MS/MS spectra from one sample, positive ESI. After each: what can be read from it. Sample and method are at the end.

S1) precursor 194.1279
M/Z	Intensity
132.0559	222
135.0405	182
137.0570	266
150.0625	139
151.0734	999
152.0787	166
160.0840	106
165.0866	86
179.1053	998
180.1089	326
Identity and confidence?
Ion formula probably C10H16N3O+. The call may need more than this one scan. Estimated probability 0.61. Eluted at 6.3 min.
Structure candidates for C10H15N3O [M+H]+, most likely first: 0.24 Guanoxyfen, N=C(N)NCCCOc1ccccc1; 0.06 N-[2-(1H-imidazol-5-yl)ethyl]-3-methylbut-2-enamide, CC(C)=CC(=O)NCCc1cnc[nH]1; 0.70 something else
Annotated peaks: 179.1053 C9H13N3O+•; 151.0734 C7H9N3O+•; 132.0559 C7H6N3+ loss of C3H10O

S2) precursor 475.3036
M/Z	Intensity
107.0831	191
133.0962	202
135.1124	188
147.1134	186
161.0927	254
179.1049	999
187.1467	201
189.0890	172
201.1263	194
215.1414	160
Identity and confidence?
Ion formula C28H43O6+; adduct and structure open. This scan alone may not settle the call. Some main peaks are unassigned, so the spectrum may be mixed. Eluted at 6.4 min.

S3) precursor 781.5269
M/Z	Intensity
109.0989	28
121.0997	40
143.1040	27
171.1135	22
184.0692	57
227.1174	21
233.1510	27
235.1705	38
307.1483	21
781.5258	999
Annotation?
Ion formula probably C38H78NaO14+. This ion alone may not settle the call. Eluted at 6.4 min.

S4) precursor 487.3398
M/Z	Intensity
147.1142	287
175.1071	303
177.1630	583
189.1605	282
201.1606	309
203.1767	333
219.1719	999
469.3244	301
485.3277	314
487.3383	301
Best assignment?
Ion formula C30H47O5+; adduct and structure open. Some main peaks are unassigned, so the spectrum may be mixed. Eluted at 6.4 min.

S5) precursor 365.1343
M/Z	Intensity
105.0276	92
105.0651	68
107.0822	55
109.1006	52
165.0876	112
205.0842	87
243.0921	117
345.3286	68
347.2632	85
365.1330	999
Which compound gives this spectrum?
Low-mass fragments fit 109.1006 C8H13+, 105.0651 C3H9N2O2+. Eluted at 6.3 min.

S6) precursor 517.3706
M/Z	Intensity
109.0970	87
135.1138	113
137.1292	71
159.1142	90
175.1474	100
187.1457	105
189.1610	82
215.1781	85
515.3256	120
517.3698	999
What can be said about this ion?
Ion formula probably C26H54NaO8+. This ion alone may not settle the call. Estimated probability 0.66. Eluted at 6.5 min.
Annotated peaks: 517.3698 precursor; 215.1781 C16H23+; 175.1474 C13H19+

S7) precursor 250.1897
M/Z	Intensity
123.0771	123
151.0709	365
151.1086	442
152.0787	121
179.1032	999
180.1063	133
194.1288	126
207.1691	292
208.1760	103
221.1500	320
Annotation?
Not annotated. Eluted at 6.3 min.

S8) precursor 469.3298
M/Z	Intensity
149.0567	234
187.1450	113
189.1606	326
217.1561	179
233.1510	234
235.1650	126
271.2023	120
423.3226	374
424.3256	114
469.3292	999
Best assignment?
Ion formula C30H45O4+; adduct and structure open. This scan alone may not settle the call. Some main peaks are unassigned, so the spectrum may be mixed. Eluted at 6.5 min.

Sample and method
Source: Atta texana
Mass spectrometer: maXis
Sample metadata: setting: fungus garden layer D; material: fungus garden; method: C18 reversed phase LC, maXis Q-TOF, ESI positive; extract: dichloromethane-methanol (2:1)
Project: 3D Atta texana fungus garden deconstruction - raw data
Keywords: Atta texana, Fungus-growing Atta texana
